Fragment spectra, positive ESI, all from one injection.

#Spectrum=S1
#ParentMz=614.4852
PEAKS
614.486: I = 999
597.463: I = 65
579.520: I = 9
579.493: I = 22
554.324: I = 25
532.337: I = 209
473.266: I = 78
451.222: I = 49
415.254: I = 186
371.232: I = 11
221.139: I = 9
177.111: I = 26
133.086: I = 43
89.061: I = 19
Small ions: 133.086 C6H13O3+, 89.061 C4H9O2+. Commonly read as 133.086 (polyethylene glycol unit), though other structures fit. It comes off at 2.0 min.

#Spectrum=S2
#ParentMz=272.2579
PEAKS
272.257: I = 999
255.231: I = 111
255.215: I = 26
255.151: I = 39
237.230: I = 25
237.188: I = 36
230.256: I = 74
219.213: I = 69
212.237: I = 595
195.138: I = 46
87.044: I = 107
Losses from the precursor: NH3 to 255.231, C2H4O2 to 212.237. Tentative formulas, best first: C16H34NO2+ (score 0.65, explains 41%). The first would be C16H33NO2 as [M+H]+. Under C16H34NO2+: assigned ions: 255.231 C16H31O2+, 212.237 C14H30N+, 87.044 C4H7O2+. It comes off at 1.3 min.

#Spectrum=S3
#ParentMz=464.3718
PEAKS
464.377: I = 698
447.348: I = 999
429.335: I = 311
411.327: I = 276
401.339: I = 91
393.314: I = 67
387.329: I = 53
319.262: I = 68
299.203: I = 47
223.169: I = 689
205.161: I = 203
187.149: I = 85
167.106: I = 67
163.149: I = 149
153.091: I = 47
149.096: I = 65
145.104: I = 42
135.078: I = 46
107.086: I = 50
Tentative formulas, best first: C28H50NO4+ (score 0.72, explains 79%). Under C28H50NO4+: assigned ions: 447.348 C28H47O4+, 429.335 C28H45O3+, 411.327 C28H43O2+, 401.339 C27H45O2+, 393.314 C28H41O+, 319.262 C21H35O2+, 223.169 C14H23O2+, 187.149 C14H19+, 167.106 C10H15O2+, 163.149 C12H19+, 153.091 C9H13O2+, 149.096 C10H13O+, 107.086 C8H11+. It comes off at 1.9 min.

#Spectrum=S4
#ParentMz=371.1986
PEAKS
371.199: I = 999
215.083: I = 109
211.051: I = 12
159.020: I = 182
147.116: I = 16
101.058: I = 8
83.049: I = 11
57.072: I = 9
Reads as metal adduct ion. It comes off at 1.3 min.

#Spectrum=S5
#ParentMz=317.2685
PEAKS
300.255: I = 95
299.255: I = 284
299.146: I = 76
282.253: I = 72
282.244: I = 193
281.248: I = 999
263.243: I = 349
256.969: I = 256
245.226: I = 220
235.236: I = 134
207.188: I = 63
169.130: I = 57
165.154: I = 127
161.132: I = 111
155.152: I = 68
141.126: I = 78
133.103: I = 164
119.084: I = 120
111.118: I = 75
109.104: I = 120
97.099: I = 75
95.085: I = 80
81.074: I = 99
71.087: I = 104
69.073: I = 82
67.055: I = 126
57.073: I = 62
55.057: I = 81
Tentative composition C18H37O4+. A better scan would help confirm this. It comes off at 1.9 min.

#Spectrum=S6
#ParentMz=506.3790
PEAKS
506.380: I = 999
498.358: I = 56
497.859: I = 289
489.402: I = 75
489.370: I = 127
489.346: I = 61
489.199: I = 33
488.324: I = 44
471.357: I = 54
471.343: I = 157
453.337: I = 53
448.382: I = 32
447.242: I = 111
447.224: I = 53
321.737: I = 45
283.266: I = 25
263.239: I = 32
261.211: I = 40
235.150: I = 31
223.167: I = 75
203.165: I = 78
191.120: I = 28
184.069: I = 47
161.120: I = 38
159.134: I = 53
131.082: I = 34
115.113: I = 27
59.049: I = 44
Small ions: 59.049 C3H7O+. It comes off at 1.3 min.

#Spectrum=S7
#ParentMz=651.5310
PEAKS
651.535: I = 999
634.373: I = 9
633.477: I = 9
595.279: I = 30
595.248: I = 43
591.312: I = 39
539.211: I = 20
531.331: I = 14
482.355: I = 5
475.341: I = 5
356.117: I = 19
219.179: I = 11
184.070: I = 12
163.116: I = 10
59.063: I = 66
Tentative composition C38H71N2O6+. This ion alone may not settle the call. It comes off at 2.0 min.

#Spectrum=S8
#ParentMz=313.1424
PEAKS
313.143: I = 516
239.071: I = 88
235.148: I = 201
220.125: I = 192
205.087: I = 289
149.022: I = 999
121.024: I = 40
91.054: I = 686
[M+H]+ of C19H20O4; probably Benzyl butyl phthalate, CCCCOC(=O)c1ccccc1C(=O)OCc1ccccc1 or a near isomer. Class: Benzene and substituted derivatives. It comes off at 1.9 min.
Assigned peaks: 313.143 C19H21O4+ (precursor); 239.071 C15H11O3+; 235.148 C18H19+; 220.125 C17H16+•; 205.087 C12H13O3+; 149.022 C8H5O3+; 91.054 C7H7+
Candidates for C19H20O4 [M+H]+, with the chance of each: Benzyl butyl phthalate, CCCCOC(=O)c1ccccc1C(=O)OCc1ccccc1 44%; other 56%

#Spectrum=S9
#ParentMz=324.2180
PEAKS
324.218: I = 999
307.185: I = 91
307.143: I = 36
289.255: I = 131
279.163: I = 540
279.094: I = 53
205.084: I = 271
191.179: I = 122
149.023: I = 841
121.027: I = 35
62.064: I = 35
Tentative composition C18H30NO4+. The call may need more than this one scan. It comes off at 2.0 min.

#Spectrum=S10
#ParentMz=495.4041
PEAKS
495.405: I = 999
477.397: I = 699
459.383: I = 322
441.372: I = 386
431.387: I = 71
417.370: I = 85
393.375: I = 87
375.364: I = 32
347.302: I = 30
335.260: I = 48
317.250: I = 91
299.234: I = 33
Tentative composition C30H55O5+. A better scan would help confirm this. It comes off at 1.9 min.

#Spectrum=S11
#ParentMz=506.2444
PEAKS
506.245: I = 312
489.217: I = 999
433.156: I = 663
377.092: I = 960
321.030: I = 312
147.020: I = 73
Ion C23H42NO7P2+, likely [M+NH4]+ of C23H38O7P2; structure open. It comes off at 2.1 min.
Assigned peaks: 506.245 C23H42NO7P2+ (precursor); 489.217 C23H39O7P2+; 433.156 C19H31O7P2+; 377.092 C15H23O7P2+; 321.030 C11H15O7P2+; 147.020 C5H8O3P+
Candidates for C23H38O7P2 [M+NH4]+, with the chance of each: CC(C)(C)c1cc(C(C)(C)C)c(OP2OCC3(CO2)COP(=O)(O)OC3)c(C(C)(C)C)c1 (in silico) 18%; other 82%

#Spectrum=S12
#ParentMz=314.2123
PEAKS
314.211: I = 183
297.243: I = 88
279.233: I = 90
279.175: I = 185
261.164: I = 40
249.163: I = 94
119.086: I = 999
Ion C20H28NO2+, likely [M+NH4]+ of C20H24O2; structure open. It comes off at 1.3 min.
Assigned peaks: 314.211 C20H28NO2+ (precursor); 279.175 C20H23O+; 261.164 C20H21+; 249.163 C19H21+; 119.086 C9H11+

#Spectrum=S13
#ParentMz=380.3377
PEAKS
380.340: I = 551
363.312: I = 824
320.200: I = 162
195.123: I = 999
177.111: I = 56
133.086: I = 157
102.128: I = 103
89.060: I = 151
Small ions: 102.128 C6H16N+, 89.060 C4H9O2+. Commonly read as 89.060 (polyethylene glycol unit), though other structures fit. It comes off at 1.9 min.

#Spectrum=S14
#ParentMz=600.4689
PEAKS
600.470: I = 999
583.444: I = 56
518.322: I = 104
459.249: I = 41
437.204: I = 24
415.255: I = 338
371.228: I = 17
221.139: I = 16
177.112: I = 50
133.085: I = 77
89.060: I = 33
Tentatively Polidocanol, CCCCCCCCCCCCOCCOCCOCCOCCOCCOCCOCCOCCOCCO or a related isomer (C30H62O10, [M+NH4]+). Class: Organooxygen compounds. It comes off at 1.6 min.
Assigned peaks: 600.470 C30H66NO10+ (precursor); 583.444 C30H63O10+; 415.255 C18H39O10+; 371.228 C16H35O9+; 221.139 C10H21O5+; 177.112 C8H17O4+; 133.085 C6H13O3+; 89.060 C4H9O2+
Candidates for C30H62O10 [M+NH4]+, with the chance of each: Polidocanol, CCCCCCCCCCCCOCCOCCOCCOCCOCCOCCOCCOCCOCCO 66%; CCCCCCCCCCC(C)OCCOCCOCCOCCOCCOCCOCCOCCOCCO (in silico) 3%; other 31%

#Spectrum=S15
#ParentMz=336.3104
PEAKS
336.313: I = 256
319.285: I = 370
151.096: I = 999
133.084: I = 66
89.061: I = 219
[M+NH4]+ of C18H38O4; probably Triethylene Glycol Monododecyl Ether, CCCCCCCCCCCCOCCOCCOCCO or a near isomer. Class: Organooxygen compounds. It comes off at 1.9 min.
Assigned peaks: 336.313 C18H42NO4+ (precursor); 319.285 C18H39O4+; 151.096 C6H15O4+
Candidates for C18H38O4 [M+NH4]+, with the chance of each: Triethylene Glycol Monododecyl Ether, CCCCCCCCCCCCOCCOCCOCCO 80%; 2-[2-[2-(10-methylundecoxy)ethoxy]ethoxy]ethanol, CC(C)CCCCCCCCCOCCOCCOCCO 3%; other 17%

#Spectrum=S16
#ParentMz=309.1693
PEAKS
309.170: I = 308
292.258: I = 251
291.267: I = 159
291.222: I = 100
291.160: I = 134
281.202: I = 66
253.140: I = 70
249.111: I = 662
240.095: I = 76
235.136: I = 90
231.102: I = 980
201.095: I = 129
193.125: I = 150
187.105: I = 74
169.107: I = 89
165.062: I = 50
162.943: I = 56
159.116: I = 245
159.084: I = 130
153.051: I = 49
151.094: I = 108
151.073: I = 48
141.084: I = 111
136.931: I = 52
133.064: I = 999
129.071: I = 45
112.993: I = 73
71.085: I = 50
Tentative formulas, best first: C17H25O5+ (score 0.78, explains 43%). The first would be C17H24O5 as [M+H]+. Under C17H25O5+: assigned ions: 291.160 C17H23O4+, 249.111 C14H17O4+, 231.102 C14H15O3+, 159.116 C12H15+, 133.064 C9H9O+, 71.085 C5H11+. It comes off at 1.3 min.

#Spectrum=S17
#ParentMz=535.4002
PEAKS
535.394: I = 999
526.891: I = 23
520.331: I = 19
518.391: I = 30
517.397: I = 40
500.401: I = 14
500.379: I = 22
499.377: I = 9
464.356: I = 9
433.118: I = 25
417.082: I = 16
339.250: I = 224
Tentative composition C30H56NaO6+. This ion alone may not settle the call. It comes off at 1.3 min.
Assigned peaks: 535.394 C30H56NaO6+ (precursor); 339.250 C18H36NaO4+

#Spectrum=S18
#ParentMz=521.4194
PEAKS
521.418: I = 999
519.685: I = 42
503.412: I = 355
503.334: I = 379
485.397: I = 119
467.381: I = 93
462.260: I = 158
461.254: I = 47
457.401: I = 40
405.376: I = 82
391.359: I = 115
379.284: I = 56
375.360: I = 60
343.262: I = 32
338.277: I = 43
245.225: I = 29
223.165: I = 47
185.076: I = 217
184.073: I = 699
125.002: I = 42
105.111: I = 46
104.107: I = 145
Losses from the precursor: 2 H2O to 485.397. Small ions: 104.107 C5H14NO+. Commonly read as 104.107 (choline), though other structures fit. It comes off at 1.6 min.

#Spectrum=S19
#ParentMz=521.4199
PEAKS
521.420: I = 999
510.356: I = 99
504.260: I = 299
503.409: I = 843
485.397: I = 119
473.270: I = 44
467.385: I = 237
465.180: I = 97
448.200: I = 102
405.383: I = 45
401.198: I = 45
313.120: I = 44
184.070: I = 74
Ion C32H57O5+, likely [M+H]+ of C32H56O5; structure open. It comes off at 2.0 min.
Assigned peaks: 521.420 C32H57O5+ (precursor); 503.409 C32H55O4+; 485.397 C32H53O3+; 467.385 C32H51O2+
Candidates for C32H56O5 [M+H]+, with the chance of each: CCCCCCCCOC(=O)CCC(C)C1CCC2C3C(O)CC4CC(O)CCC4(C)C3CC(O)C12C 30%; CC(C)CCCCCOC(=O)CCC(C)C1CCC2C3C(O)CC4CC(O)CCC4(C)C3CC(O)C12C 6%; CCCCCCC(C)OC(=O)CCC(C)C1CCC2C3C(O)CC4CC(O)CCC4(C)C3CC(O)C12C (in silico) 6%; other 58%

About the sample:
Source: Homo sapiens
Study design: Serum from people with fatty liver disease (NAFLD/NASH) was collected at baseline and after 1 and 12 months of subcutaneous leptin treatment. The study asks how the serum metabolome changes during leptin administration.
Clinical group: fatty liver disease (NAFLD)
Treatment: subcutaneous leptin
Material: serum
Time: 1 month
Method: positive mode QTOF
Title: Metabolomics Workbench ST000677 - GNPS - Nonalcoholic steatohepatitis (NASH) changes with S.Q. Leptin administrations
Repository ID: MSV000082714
